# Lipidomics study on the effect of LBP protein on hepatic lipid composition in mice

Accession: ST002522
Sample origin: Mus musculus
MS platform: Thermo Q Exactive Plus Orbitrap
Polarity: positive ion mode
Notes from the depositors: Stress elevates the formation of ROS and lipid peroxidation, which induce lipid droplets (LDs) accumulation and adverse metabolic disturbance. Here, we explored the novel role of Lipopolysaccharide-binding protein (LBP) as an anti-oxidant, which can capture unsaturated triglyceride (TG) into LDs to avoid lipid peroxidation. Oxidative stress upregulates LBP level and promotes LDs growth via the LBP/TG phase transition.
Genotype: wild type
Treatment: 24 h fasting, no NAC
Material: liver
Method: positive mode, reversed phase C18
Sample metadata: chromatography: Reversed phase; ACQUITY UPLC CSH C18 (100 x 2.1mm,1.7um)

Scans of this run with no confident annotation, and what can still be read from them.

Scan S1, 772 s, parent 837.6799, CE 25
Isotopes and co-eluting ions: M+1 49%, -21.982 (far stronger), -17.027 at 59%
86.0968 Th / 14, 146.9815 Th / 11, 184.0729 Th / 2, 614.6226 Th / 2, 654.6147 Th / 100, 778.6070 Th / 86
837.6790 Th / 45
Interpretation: Likely the lipid SM 42:1;O2 (C47H95N2O6P, [M+Na]+).
Assigned peaks: 837.6790: C47H95N2NaO6P+ (precursor); 778.6070: C44H86NNaO6P+ loss of C3H9N; 654.6147: C42H81NNaO2+; 146.9815: C2H5NaO4P+; 86.0968: C5H12N+

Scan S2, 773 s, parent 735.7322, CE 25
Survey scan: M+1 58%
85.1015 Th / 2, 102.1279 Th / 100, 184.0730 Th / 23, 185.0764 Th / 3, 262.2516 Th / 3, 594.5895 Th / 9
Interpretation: By mass alone: 102.1279 C6H16N+. Ranked ion formulas (unconfirmed): C47H95N2O3+ 0.18.

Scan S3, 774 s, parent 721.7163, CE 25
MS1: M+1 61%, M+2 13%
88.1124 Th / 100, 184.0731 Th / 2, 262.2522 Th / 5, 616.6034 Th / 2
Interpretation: By mass alone: 88.1124 C5H14N+. Ranked ion formulas (unconfirmed): C46H93N2O3+ 0.40.

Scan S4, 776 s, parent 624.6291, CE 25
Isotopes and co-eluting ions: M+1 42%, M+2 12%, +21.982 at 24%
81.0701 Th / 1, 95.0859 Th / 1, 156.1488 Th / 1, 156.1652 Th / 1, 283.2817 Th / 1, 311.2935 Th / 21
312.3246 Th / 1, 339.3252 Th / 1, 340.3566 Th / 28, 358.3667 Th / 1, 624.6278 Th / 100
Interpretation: Ion C40H82NO3+, likely [M+H]+ of C40H81NO3; structure open.
Chance of each structure for C40H81NO3 [M+H]+: 2-[2-hydroxyethyl(octadecyl)amino]ethyl octadecanoate, CCCCCCCCCCCCCCCCCCN(CCO)CCOC(=O)CCCCCCCCCCCCCCCCC: 0.30; none of these: 0.70
Assigned peaks: 624.6278: C40H82NO3+ (precursor); 340.3566: C22H46NO+; 95.0859: C7H11+

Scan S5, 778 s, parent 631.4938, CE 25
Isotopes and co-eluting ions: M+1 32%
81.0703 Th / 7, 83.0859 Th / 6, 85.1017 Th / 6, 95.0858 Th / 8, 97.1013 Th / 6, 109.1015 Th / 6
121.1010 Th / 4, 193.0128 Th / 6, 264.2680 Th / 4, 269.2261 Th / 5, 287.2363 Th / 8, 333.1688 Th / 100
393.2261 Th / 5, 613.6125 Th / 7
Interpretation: Tentatively tris-decyl benzene-1,2,4-tricarboxylate, CCCCCCCCCCOC(=O)c1ccc(C(=O)OCCCCCCCCCC)c(C(=O)OCCCCCCCCCC)c1 or a related isomer (C39H66O6, [M+H]+). Class: Benzene and substituted derivatives.
Chance of each structure for C39H66O6 [M+H]+: tris-decyl benzene-1,2,4-tricarboxylate, CCCCCCCCCCOC(=O)c1ccc(C(=O)OCCCCCCCCCC)c(C(=O)OCCCCCCCCCC)c1: 0.25; tris(8-methylnonyl) benzene-1,2,4-tricarboxylate, CC(C)CCCCCCCOC(=O)c1ccc(C(=O)OCCCCCCCC(C)C)c(C(=O)OCCCCCCCC(C)C)c1: 0.18; tris(8-methylnonyl) benzene-1,2,3-tricarboxylate, CC(C)CCCCCCCOC(=O)c1cccc(C(=O)OCCCCCCCC(C)C)c1C(=O)OCCCCCCCC(C)C: 0.05; tris-decyl benzene-1,2,3-tricarboxylate, CCCCCCCCCCOC(=O)c1cccc(C(=O)OCCCCCCCCCC)c1C(=O)OCCCCCCCCCC: 0.04; CC(C)CCC(COC(=O)c1ccc(C(=O)OCC(CCC(C)C)C(C)C)c(C(=O)OCC(CCC(C)C)C(C)C)c1)C(C)C: 0.03; none of these: 0.45
Assigned peaks: 393.2261: C22H33O6+; 333.1688: C19H25O5+; 287.2363: C20H31O+; 269.2261: C20H29+; 193.0128: C9H5O5+; 109.1015: C8H13+; 97.1013: C7H13+; 95.0858: C7H11+; 85.1017: C6H13+; 83.0859: C6H11+; 81.0703: C6H9+

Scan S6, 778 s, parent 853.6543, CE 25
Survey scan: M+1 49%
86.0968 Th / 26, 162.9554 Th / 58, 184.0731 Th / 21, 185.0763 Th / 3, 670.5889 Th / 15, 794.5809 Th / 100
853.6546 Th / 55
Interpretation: Likely the lipid SM 42:1;O2 (C47H95N2O6P, [M+K]+). Another ion of the same compound would help confirm this.
Assigned peaks: 853.6546: C47H95KN2O6P+ (precursor); 794.5809: C44H86KNO6P+ loss of C3H9N; 162.9554: C2H5KO4P+; 86.0968: C5H12N+

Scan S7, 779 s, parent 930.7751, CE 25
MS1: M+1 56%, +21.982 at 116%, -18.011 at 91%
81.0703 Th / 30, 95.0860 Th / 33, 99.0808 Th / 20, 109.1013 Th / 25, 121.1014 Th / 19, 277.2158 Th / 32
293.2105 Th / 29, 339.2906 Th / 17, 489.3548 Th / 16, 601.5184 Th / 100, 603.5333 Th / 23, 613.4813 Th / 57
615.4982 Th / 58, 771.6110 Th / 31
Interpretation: Tentative composition C57H104NO8+.
Assigned peaks: 615.4982: C39H67O5+; 613.4813: C39H65O5+; 603.5333: C39H71O4+; 601.5184: C39H69O4+; 339.2906: C21H39O3+; 293.2105: C18H29O3+; 277.2158: C18H29O2+; 121.1014: C9H13+; 109.1013: C8H13+; 99.0808: C6H11O+; 95.0860: C7H11+; 81.0703: C6H9+

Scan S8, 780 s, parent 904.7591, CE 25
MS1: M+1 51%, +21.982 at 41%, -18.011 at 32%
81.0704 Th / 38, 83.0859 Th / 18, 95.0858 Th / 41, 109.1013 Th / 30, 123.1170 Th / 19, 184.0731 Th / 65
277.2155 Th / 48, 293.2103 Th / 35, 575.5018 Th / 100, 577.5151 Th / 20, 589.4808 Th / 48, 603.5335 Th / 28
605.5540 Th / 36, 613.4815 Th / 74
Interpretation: By mass alone: 123.1170 C9H15+, 109.1013 C8H13+, 95.0858 C7H11+, 83.0859 C6H11+, 81.0704 C6H9+.

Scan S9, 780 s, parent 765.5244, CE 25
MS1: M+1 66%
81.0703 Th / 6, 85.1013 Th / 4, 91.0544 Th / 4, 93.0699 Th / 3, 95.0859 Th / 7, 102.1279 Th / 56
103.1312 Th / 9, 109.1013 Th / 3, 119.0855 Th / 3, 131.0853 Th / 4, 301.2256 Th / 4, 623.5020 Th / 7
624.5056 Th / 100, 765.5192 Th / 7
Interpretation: [M+H]+ of PE 38:6, C43H74NO8P. What was isolated is the M+1 isotope of that ion.

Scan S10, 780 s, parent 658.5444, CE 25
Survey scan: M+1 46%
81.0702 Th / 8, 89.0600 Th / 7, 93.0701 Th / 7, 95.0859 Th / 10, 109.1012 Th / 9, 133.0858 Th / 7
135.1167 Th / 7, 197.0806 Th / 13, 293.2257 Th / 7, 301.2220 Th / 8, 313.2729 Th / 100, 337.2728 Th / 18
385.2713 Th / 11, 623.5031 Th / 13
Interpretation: By mass alone: 135.1167 C10H15+, 109.1012 C8H13+, 95.0859 C7H11+, 93.0701 C7H9+, 89.0600 C4H9O2+, 81.0702 C6H9+.

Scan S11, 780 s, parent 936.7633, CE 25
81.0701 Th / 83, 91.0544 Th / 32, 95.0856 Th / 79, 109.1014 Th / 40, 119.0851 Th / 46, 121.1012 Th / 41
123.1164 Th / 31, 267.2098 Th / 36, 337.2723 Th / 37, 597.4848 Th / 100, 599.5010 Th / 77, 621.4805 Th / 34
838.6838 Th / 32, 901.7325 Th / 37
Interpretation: Tentative composition C59H102NO7+.
Assigned peaks: 901.7325: C59H97O6+ loss of H2O + NH3; 838.6838: C57H90O4+•; 123.1164: C9H15+; 121.1012: C9H13+; 119.0851: C9H11+; 109.1014: C8H13+; 95.0856: C7H11+; 91.0544: C7H7+; 81.0701: C6H9+

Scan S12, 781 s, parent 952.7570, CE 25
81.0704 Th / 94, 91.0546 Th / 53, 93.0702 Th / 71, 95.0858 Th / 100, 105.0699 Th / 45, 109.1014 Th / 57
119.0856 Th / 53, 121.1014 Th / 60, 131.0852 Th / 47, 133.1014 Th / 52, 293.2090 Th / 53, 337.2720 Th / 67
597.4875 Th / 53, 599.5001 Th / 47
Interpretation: Tentative composition C57H103NNaO8+. Another ion of the same compound would help confirm this.
Assigned peaks: 599.5001: C37H68NaO4+; 337.2720: C19H38NaO3+; 293.2090: C16H30NaO3+; 133.1014: C10H13+; 131.0852: C10H11+; 121.1014: C9H13+; 119.0856: C9H11+; 109.1014: C8H13+; 105.0699: C8H9+; 95.0858: C7H11+; 93.0702: C7H9+; 91.0546: C7H7+; 81.0704: C6H9+

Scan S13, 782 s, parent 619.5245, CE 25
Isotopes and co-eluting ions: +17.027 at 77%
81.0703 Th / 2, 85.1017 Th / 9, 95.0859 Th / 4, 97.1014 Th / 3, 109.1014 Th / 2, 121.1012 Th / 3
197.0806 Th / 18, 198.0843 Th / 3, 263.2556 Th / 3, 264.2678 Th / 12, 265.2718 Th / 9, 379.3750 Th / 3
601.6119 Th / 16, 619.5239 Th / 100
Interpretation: By mass alone: 121.1012 C9H13+, 109.1014 C8H13+, 97.1014 C7H13+, 95.0859 C7H11+, 85.1017 C6H13+, 81.0703 C6H9+.

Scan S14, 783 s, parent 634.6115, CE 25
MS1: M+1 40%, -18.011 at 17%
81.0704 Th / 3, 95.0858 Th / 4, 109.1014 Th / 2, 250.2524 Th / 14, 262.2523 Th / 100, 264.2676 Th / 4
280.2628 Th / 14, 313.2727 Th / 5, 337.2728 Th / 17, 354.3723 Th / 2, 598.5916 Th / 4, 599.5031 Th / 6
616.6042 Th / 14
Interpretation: Tentatively the lipid Cer 41:2;O2 (C41H79NO3, [M+H]+).
Assigned peaks: 616.6042: C41H78NO2+ loss of H2O; 337.2728: C21H37O3+; 280.2628: C18H34NO+; 262.2523: C18H32N+; 250.2524: C17H32N+

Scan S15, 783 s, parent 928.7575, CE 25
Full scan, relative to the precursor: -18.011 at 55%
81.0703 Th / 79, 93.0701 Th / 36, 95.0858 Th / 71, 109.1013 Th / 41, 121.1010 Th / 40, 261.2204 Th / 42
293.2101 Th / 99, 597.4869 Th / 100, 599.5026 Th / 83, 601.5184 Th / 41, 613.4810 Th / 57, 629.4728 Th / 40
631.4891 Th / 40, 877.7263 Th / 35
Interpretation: Ion C57H102NO8+, likely [M+NH4]+ of C57H98O8; structure open. Class: Glycerolipids.
Assigned peaks: 613.4810: C39H65O5+; 601.5184: C39H69O4+; 599.5026: C39H67O4+; 597.4869: C39H65O4+; 121.1010: C9H13+; 109.1013: C8H13+; 95.0858: C7H11+; 93.0701: C7H9+; 81.0703: C6H9+

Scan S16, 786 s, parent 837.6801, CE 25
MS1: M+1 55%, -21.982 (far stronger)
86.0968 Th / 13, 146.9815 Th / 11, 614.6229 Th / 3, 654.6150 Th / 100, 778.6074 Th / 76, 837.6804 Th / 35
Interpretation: Likely the lipid SM 42:1;O2 (C47H95N2O6P, [M+Na]+).
Assigned peaks: 837.6804: C47H95N2NaO6P+ (precursor); 778.6074: C44H86NNaO6P+ loss of C3H9N; 654.6150: C42H81NNaO2+; 146.9815: C2H5NaO4P+; 86.0968: C5H12N+

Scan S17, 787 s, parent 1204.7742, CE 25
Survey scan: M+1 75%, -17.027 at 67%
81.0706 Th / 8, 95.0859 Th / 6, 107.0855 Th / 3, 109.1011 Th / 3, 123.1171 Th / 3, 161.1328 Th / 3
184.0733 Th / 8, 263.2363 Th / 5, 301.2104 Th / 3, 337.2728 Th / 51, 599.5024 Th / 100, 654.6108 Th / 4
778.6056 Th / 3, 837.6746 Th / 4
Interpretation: By mass alone: 95.0859 C7H11+, 81.0706 C6H9+.

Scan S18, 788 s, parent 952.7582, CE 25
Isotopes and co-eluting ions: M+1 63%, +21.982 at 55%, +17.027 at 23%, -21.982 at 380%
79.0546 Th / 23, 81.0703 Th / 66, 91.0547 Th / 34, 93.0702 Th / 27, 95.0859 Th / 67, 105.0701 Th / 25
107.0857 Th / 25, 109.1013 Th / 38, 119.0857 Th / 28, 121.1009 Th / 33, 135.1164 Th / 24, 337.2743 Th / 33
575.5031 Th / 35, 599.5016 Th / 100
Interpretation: By mass alone: 135.1164 C10H15+, 121.1009 C9H13+, 119.0857 C9H11+, 109.1013 C8H13+, 107.0857 C8H11+, 105.0701 C8H9+, 95.0859 C7H11+, 93.0702 C7H9+, 91.0547 C7H7+, 81.0703 C6H9+, 79.0546 C6H7+.

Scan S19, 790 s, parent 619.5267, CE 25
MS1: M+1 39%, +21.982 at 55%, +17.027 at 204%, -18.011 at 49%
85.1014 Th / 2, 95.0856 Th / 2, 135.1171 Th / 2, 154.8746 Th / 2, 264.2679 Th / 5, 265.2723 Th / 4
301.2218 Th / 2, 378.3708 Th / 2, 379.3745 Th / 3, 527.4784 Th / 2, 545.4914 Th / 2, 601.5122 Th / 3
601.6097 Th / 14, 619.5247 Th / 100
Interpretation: Tentative composition C37H72NaO5+.

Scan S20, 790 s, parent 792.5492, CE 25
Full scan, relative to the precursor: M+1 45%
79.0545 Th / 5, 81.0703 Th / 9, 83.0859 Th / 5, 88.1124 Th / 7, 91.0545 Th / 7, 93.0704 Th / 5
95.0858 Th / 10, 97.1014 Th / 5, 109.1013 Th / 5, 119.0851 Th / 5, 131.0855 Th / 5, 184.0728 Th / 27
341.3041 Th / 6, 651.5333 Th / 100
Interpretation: Ion formula C45H79NO8P+; adduct and structure open.

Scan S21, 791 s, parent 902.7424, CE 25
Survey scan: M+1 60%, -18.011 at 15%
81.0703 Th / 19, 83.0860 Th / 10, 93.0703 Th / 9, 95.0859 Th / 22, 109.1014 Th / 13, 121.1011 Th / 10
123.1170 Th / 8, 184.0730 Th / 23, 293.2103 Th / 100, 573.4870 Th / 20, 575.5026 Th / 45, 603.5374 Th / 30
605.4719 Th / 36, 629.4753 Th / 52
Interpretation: Tentative composition C55H100NO8+.
Assigned peaks: 603.5374: C39H71O4+; 575.5026: C37H67O4+; 573.4870: C37H65O4+; 293.2103: C18H29O3+; 184.0730: C9H12O4+•; 123.1170: C9H15+; 121.1011: C9H13+; 109.1014: C8H13+; 95.0859: C7H11+; 93.0703: C7H9+; 83.0860: C6H11+; 81.0703: C6H9+

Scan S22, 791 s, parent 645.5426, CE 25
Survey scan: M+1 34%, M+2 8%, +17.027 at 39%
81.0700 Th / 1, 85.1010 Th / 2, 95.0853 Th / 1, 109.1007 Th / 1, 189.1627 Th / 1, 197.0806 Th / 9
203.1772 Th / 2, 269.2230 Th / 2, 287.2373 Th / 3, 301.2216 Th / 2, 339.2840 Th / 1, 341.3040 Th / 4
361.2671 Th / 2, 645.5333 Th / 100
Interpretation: By mass alone: 109.1007 C8H13+, 95.0853 C7H11+, 85.1010 C6H13+, 81.0700 C6H9+.

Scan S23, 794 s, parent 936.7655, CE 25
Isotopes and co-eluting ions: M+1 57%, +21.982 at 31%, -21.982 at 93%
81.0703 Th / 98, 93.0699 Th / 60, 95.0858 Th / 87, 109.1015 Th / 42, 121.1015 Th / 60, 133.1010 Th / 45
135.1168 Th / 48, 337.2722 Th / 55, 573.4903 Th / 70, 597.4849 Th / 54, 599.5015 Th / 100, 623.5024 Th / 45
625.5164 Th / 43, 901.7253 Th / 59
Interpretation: By mass alone: 135.1168 C10H15+, 133.1010 C10H13+, 121.1015 C9H13+, 109.1015 C8H13+, 95.0858 C7H11+, 93.0699 C7H9+, 81.0703 C6H9+.

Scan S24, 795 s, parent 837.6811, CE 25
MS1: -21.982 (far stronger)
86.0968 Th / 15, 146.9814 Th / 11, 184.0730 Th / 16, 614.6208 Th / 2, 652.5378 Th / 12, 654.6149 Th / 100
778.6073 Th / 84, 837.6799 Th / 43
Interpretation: Likely the lipid SM 42:1;O2 (C47H95N2O6P, [M+Na]+).
Assigned peaks: 837.6799: C47H95N2NaO6P+ (precursor); 778.6073: C44H86NNaO6P+ loss of C3H9N; 654.6149: C42H81NNaO2+; 146.9814: C2H5NaO4P+; 86.0968: C5H12N+

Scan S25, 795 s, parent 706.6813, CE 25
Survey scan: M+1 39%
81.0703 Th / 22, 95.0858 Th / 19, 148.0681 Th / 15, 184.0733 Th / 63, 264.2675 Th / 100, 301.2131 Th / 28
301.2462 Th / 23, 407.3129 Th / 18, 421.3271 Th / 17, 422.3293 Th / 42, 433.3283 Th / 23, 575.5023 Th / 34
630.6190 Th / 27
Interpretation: By mass alone: 95.0858 C7H11+, 81.0703 C6H9+.

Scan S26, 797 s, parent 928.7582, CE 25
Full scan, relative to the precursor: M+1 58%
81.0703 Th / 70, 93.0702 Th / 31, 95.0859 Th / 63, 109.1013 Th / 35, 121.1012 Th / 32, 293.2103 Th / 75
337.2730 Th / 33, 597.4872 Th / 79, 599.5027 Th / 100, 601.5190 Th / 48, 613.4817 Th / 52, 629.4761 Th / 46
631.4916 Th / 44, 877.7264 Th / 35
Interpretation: Ion C57H102NO8+, likely [M+NH4]+ of C57H98O8; structure open. Class: Glycerolipids.
Assigned peaks: 631.4916: C39H67O6+; 629.4761: C39H65O6+; 613.4817: C39H65O5+; 601.5190: C39H69O4+; 599.5027: C39H67O4+; 597.4872: C39H65O4+; 337.2730: C21H37O3+; 293.2103: C18H29O3+; 121.1012: C9H13+; 109.1013: C8H13+; 95.0859: C7H11+; 93.0702: C7H9+; 81.0703: C6H9+

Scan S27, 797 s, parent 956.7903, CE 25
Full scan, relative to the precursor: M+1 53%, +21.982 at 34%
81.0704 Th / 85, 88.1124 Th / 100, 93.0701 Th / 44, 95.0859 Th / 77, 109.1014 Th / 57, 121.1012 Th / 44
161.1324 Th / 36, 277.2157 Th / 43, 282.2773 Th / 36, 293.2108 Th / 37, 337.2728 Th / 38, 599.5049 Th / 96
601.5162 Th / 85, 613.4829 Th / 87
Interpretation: Tentative composition C59H106NO8+.
Assigned peaks: 613.4829: C39H65O5+; 599.5049: C39H67O4+; 337.2728: C21H37O3+; 293.2108: C18H29O3+; 277.2157: C18H29O2+; 161.1324: C12H17+; 121.1012: C9H13+; 109.1014: C8H13+; 95.0859: C7H11+; 93.0701: C7H9+; 81.0704: C6H9+

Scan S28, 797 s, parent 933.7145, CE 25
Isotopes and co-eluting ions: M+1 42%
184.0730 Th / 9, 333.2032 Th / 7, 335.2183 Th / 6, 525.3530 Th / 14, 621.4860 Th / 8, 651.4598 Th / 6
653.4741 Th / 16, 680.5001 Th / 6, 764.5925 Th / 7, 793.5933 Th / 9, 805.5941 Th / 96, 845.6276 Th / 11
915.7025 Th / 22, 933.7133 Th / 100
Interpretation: Tentative composition C57H98NaO8+.
Assigned peaks: 933.7133: C57H98NaO8+ (precursor); 915.7025: C57H96NaO7+ loss of H2O; 845.6276: C52H86NaO7+ loss of C5H12O; 805.5941: C49H82NaO7+; 793.5933: C48H82NaO7+; 653.4741: C39H66NaO6+; 651.4598: C39H64NaO6+; 335.2183: C18H32NaO4+; 333.2032: C18H30NaO4+

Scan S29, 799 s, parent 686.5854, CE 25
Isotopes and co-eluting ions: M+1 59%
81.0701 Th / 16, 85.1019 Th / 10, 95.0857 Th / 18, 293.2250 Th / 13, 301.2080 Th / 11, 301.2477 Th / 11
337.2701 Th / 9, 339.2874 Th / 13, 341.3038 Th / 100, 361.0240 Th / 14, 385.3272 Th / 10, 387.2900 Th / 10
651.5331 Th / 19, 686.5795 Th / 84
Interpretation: By mass alone: 95.0857 C7H11+, 85.1019 C6H13+, 81.0701 C6H9+.
